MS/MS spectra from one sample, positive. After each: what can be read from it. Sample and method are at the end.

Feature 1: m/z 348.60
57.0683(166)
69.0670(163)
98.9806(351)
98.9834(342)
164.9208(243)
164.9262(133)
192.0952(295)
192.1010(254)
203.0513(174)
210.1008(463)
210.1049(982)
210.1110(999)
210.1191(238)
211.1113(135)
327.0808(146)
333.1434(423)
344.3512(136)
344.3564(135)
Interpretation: No annotation. It comes off at 16.3 min.

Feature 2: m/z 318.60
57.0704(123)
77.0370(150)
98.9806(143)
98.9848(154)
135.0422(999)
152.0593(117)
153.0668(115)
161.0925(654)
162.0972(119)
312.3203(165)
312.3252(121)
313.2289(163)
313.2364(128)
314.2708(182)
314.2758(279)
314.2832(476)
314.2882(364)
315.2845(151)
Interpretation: Fragments with one fitting formula: 57.0704 C4H9+. It comes off at 16.3 min.

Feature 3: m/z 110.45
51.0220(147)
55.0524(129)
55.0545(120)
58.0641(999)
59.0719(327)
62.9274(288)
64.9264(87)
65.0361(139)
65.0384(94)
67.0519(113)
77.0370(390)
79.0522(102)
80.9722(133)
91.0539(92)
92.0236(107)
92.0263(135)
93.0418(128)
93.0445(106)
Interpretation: Unknown. It comes off at 16.3 min.

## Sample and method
Source given for the study: Water
This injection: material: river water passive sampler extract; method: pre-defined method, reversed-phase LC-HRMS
Tags: Network
Accession: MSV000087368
